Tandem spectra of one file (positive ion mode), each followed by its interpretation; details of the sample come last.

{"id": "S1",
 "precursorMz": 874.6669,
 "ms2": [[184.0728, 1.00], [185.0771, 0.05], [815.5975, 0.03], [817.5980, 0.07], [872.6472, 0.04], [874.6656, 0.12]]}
A weak lead: PC O-44:7, C52H92NO7P, [M+H]+. A better scan would help confirm this. Estimated probability 0.67. Eluted at 682 s.

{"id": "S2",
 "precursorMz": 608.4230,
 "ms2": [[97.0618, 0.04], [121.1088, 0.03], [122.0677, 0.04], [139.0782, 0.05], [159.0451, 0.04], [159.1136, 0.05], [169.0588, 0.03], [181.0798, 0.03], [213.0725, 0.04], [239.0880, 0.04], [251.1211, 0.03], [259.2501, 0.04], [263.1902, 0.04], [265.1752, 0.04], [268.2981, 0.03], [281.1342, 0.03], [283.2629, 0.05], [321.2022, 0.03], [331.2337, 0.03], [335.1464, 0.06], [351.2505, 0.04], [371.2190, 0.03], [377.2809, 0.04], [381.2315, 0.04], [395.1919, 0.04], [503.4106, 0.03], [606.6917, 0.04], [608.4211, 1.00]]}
Ion formula probably C36H60NNaO3P+. Another ion of the same compound would help confirm this. Eluted at 709 s.

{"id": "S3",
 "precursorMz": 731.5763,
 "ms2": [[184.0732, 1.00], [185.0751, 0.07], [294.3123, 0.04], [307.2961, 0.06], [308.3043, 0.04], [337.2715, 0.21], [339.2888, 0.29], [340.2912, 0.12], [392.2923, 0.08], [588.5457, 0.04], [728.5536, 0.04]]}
Ion formula probably C41H81NO7P+. What was isolated is the M+1 isotope of that ion. Estimated probability 0.84. Eluted at 684 s.

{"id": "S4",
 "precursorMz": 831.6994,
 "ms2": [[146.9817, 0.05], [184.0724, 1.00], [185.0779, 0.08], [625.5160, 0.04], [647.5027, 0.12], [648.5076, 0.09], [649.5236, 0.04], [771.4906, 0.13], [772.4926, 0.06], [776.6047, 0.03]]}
Probably PC O-40:1, C48H96NO7P, as [M+H]+. What was isolated is the M+1 isotope of that ion. Estimated probability 0.73. Eluted at 698 s.

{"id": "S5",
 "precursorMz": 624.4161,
 "ms2": [[109.1040, 0.05], [221.1140, 0.05], [237.1098, 0.09], [263.1290, 0.06], [279.1783, 0.04], [284.2934, 0.11, "C18H38NO+"], [285.2975, 0.06], [340.3654, 0.11], [364.1717, 0.05], [365.2101, 0.05], [383.1381, 0.21, "C22H24O4P+"], [384.1559, 0.13], [439.2016, 0.45, "C26H32O4P+"], [440.1989, 0.13, "C25H31NO4P+"], [476.0185, 0.06], [495.2668, 1.00, "C30H40O4P+"], [496.2731, 0.37], [498.2857, 0.06], [551.3290, 0.74, "C34H48O4P+ (loss of C4H11N)"], [552.3235, 0.12, "C33H47NO4P+ (loss of C5H12)"], [553.3286, 0.06], [579.5562, 0.05], [606.6148, 0.10], [607.3925, 0.25, "C38H56O4P+ (loss of NH3)"], [608.3939, 0.13], [610.0972, 0.05], [621.3878, 0.08], [622.3265, 0.07]]}
Ion formula probably C38H59NO4P+. Estimated probability 0.64. Eluted at 696 s.
Structure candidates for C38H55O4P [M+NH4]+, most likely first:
CC(C)(C)c1ccc(OP(=O)(Oc2ccc(C(C)(C)C)cc2C(C)(C)C)Oc2ccc(C(C)(C)C)cc2C(C)(C)C)cc1 (in silico), p=0.17
none of these, p=0.83

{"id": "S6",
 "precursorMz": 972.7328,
 "ms2": [[117.0972, 0.07], [131.0723, 0.06], [178.1038, 0.06], [184.0854, 0.08], [264.2693, 0.57, "C18H34N+"], [264.3049, 0.05], [265.2728, 0.08], [282.2800, 0.07, "C18H36NO+"], [393.2147, 0.05], [520.3997, 0.06], [612.6061, 0.09, "C42H78NO+"], [626.5755, 0.06, "C38H76NO5+"], [630.6166, 1.00, "C42H80NO2+"], [631.6262, 0.35], [632.6230, 0.10], [633.6449, 0.05], [650.6126, 0.06], [742.5709, 0.13, "C38H80NO12+"], [743.5710, 0.06, "C42H79O10+"], [768.6039, 0.06], [810.6651, 0.06], [846.4887, 0.06], [954.7195, 0.10, "C54H100NO12+ (loss of H2O)"], [955.7581, 0.06], [956.7278, 0.15], [966.7368, 0.06], [968.6725, 0.06], [970.6993, 0.10]]}
Probably Hex2Cer 42:2;O2, C54H101NO13, as [M+H]+. Estimated probability 0.88. Eluted at 685 s.

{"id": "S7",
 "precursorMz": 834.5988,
 "ms2": [[121.0988, 0.04], [146.9813, 0.10], [162.9576, 0.03], [184.0729, 1.00], [185.0780, 0.10], [361.2717, 0.04], [647.5027, 0.07, "C36H72O7P+"], [648.5013, 0.11], [649.5010, 0.05], [651.5317, 0.06], [652.5219, 0.03], [652.6112, 0.04], [654.6069, 0.04], [772.4890, 0.09], [773.4828, 0.04], [774.5703, 0.04], [775.5191, 0.05, "C45H76O8P+ (loss of C3H9N)"], [776.5920, 0.07, "C46H83NO6P+ (loss of C2H2O2)"], [777.5778, 0.05, "C46H82O7P+ (loss of C2H3NO)"], [830.5670, 0.08], [831.5673, 0.06], [832.5873, 0.08], [834.6045, 0.12, "C48H85NO8P+ precursor"]]}
C48H85NO8P+; most likely C48H84NO8P as [M+H]+. No structure assigned. Estimated probability 0.97. Eluted at 687 s.

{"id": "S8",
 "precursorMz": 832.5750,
 "ms2": [[146.9818, 0.05], [184.0737, 1.00], [185.0744, 0.05], [647.4999, 0.19], [648.5027, 0.05], [649.5396, 0.04], [771.4943, 0.18], [772.4990, 0.05], [773.4996, 0.04], [775.5248, 0.05, "C45H76O8P+ (loss of C3H7N)"], [828.6816, 0.03], [829.6671, 0.04], [830.5692, 0.21], [830.6920, 0.09], [832.5768, 0.06, "C48H83NO8P+ precursor"]]}
A weak lead: PC 40:7, C48H82NO8P, [M+H]+. A better scan would help confirm this. Estimated probability 0.63. Eluted at 702 s.

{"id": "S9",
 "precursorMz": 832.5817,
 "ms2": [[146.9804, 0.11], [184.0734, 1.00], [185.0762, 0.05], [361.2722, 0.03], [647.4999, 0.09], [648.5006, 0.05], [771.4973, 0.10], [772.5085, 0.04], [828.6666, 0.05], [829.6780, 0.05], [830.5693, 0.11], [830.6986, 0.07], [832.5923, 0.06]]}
C48H83NO8P+; most likely C48H82NO8P as [M+H]+. No structure assigned. A better scan would help confirm this. Estimated probability 0.91. Eluted at 665 s.

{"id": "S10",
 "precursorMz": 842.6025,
 "ms2": [[125.0956, 0.09, "C8H13O+"], [146.9814, 0.24, "C2H5NaO4P+"], [167.0625, 0.07], [184.0729, 1.00], [185.0779, 0.11], [363.1418, 0.07], [452.3800, 0.08], [504.3460, 0.07], [521.2084, 0.07], [643.5703, 0.07], [655.5590, 0.07], [659.5331, 0.18], [661.5537, 0.14], [662.6088, 0.12], [663.5580, 0.07], [782.5635, 0.07], [782.5991, 0.08], [783.5268, 0.45, "C45H77NaO7P+ (loss of C3H9N)"], [784.5369, 0.21], [785.5400, 0.82, "C45H79NaO7P+ (loss of C3H7N)"], [786.5422, 0.19], [786.6061, 0.09, "C46H86NNaO5P+ (loss of C2O2)"], [787.5691, 0.20], [788.5723, 0.09], [838.6182, 0.08], [839.6345, 0.08], [840.5794, 0.15], [842.6003, 0.26, "C48H86NNaO7P+ precursor"]]}
Ion formula probably C48H86NNaO7P+. Another ion of the same compound would help confirm this. Estimated probability 0.59. Eluted at 713 s.

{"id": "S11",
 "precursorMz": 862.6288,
 "ms2": [[104.1070, 0.07, "C5H14NO+"], [124.0852, 0.07], [126.0998, 0.05], [140.0816, 0.08], [146.9814, 0.19], [149.1305, 0.07], [166.0876, 0.07], [170.0626, 0.05], [184.0728, 1.00], [185.0751, 0.10], [186.0728, 0.07], [197.0759, 0.06], [223.0894, 0.05], [264.2667, 0.17, "C18H34N+"], [317.0566, 0.07], [387.2930, 0.07], [520.4919, 0.07], [675.5464, 0.06, "C42H76O4P+"], [676.5741, 0.07], [677.5483, 0.09], [680.0037, 0.06], [747.5977, 0.06], [796.6762, 0.06], [802.6705, 0.09], [859.6003, 0.08], [859.7152, 0.13], [860.6275, 0.15], [862.6256, 0.12, "C50H89NO8P+ precursor"]]}
Ion formula probably C50H89NO8P+. Estimated probability 0.62. Eluted at 658 s.

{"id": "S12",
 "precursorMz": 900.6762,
 "ms2": [[146.9805, 0.11], [184.0722, 1.00], [335.1422, 0.14], [395.2020, 0.07], [405.1860, 0.07], [438.3475, 0.07], [522.2215, 0.07], [528.2658, 0.07], [608.3856, 0.07], [625.5250, 0.08], [670.9445, 0.07], [716.6049, 0.12], [717.6147, 0.14], [725.5715, 0.07], [742.5674, 0.07, "C42H81NO7P+"], [782.6099, 0.07], [820.9083, 0.07], [830.5674, 0.07], [839.5932, 0.37], [840.5684, 0.07], [840.6017, 0.08], [840.7178, 0.07], [841.6044, 0.35, "C51H86O7P+ (loss of C3H9N)"], [843.6208, 0.23, "C51H88O7P+ (loss of C3H7N)"], [844.6776, 0.08], [897.6598, 0.11], [898.6557, 0.56], [900.6729, 0.62, "C54H95NO7P+ precursor"]]}
A weak lead: PC O-46:8, C54H94NO7P, [M+H]+. A better scan would help confirm this. Estimated probability 0.63. Eluted at 685 s.

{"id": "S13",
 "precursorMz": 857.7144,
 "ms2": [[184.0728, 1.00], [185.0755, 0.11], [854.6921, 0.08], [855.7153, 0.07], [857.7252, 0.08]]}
Probably PC O-42:2, C50H98NO7P, as [M+H]+. What was isolated is the M+1 isotope of that ion. Estimated probability 0.73. Eluted at 713 s.

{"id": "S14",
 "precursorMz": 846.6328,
 "ms2": [[146.9775, 0.10], [184.0719, 1.00], [185.0743, 0.13], [641.5853, 0.04], [645.6094, 0.03], [784.5258, 0.04], [785.5389, 0.13], [786.5453, 0.07], [787.5519, 0.14], [788.5464, 0.08], [789.5717, 0.15, "C47H82O7P+ (loss of C3H7N)"], [790.5658, 0.04], [791.5878, 0.06, "C47H84O7P+ (loss of C3H5N)"], [842.6010, 0.06], [843.6151, 0.05], [844.6193, 0.09], [846.6368, 0.19, "C50H89NO7P+ precursor"]]}
A weak lead: PC O-42:7, C50H88NO7P, [M+H]+. A better scan would help confirm this. Estimated probability 0.52. Eluted at 702 s.

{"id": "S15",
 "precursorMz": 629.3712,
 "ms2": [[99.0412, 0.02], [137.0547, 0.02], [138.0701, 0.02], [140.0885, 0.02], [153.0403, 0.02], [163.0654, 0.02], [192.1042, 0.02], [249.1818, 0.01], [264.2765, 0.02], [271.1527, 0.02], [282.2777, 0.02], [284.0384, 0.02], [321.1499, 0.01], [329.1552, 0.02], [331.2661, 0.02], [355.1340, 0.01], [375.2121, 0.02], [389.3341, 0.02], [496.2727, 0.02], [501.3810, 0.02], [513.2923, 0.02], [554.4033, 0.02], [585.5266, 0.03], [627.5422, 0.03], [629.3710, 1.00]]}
Ion formula probably C38H55NaO4P+. Another ion of the same compound would help confirm this. Eluted at 693 s.

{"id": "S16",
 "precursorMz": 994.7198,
 "ms2": [[225.1504, 0.09], [303.0216, 0.07], [343.1506, 0.06], [355.0592, 0.08], [371.0985, 0.11], [438.2438, 0.06], [552.3011, 0.05], [634.4913, 0.06, "C34H68NO9+"], [703.4685, 0.09, "C39H68NaO9+"], [705.4573, 0.06, "C38H66NaO10+"], [725.5406, 0.05, "C38H77O12+"], [726.5748, 0.06], [768.5782, 0.05, "C40H82NO12+"], [769.4825, 0.07], [779.5947, 0.07], [792.5745, 0.06], [794.6365, 0.08, "C43H88NO11+"], [809.5961, 0.10, "C43H85O13+"], [992.7173, 0.08], [994.7097, 1.00, "C54H101NNaO13+ precursor"]]}
Ion formula probably C54H101NNaO13+. Another ion of the same compound would help confirm this. Estimated probability 0.73. Eluted at 679 s.

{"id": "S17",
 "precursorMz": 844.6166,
 "ms2": [[111.1162, 0.03], [146.9824, 0.13], [180.1916, 0.04], [184.0724, 1.00], [185.0763, 0.06], [329.1380, 0.04], [548.4735, 0.03], [637.5656, 0.03], [639.5978, 0.03], [640.5683, 0.03], [641.5874, 0.06], [643.5911, 0.04], [659.5309, 0.08], [661.5438, 0.07], [662.5468, 0.03], [663.5717, 0.05], [720.5819, 0.03], [783.5276, 0.13], [784.5325, 0.08], [785.5398, 0.27, "C45H79NaO7P+ (loss of C3H9N)"], [786.5379, 0.09, "C44H78NNaO7P+ (loss of C4H10)"], [787.5628, 0.14, "C45H81NaO7P+ (loss of C3H7N)"], [788.5520, 0.06, "C44H80NNaO7P+ (loss of C4H8)"], [788.6282, 0.04], [789.5551, 0.09], [841.6630, 0.04], [842.5986, 0.11], [844.6260, 0.21, "C48H88NNaO7P+ precursor"]]}
Ion formula probably C48H88NNaO7P+. Estimated probability 0.52. Eluted at 712 s.

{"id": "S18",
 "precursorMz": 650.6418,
 "ms2": [[99.0843, 0.04], [112.1255, 0.04], [225.1122, 0.04], [252.2666, 0.18, "C17H34N+"], [262.2492, 0.04], [264.2676, 1.00, "C18H34N+"], [265.2700, 0.19], [280.2580, 0.08], [282.2747, 0.12], [283.2766, 0.05], [284.2900, 0.06], [285.2945, 0.07], [425.1690, 0.03], [487.3286, 0.03], [586.5064, 0.03], [614.6356, 0.03], [632.6407, 0.16], [634.6367, 0.05]]}
C42H84NO3+; most likely C42H83NO3 as [M+H]+. No structure assigned. Class: Sphingolipids. Estimated probability 0.96. Eluted at 679 s.

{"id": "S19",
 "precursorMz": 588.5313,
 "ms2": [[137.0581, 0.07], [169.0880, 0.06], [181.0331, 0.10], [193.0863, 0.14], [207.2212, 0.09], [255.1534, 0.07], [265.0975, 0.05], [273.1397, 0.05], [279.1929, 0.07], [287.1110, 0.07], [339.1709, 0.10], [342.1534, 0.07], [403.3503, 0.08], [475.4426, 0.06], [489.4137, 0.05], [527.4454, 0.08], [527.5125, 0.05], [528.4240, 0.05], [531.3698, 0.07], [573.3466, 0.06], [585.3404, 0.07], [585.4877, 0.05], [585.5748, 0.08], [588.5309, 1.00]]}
The ion is C36H71NNaO3+. Another ion of the same compound would help confirm this. Eluted at 682 s.

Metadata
Organism or sample type: Homo sapiens
MS platform: maXis
Sample metadata: clinical group: cystic fibrosis; method: Bruker maXis Impact II, C18 reversed-phase LC-MS/MS; material: sputum; extract: ethyl acetate and methanol
Dataset: Longitudinal CF Sputum Samples
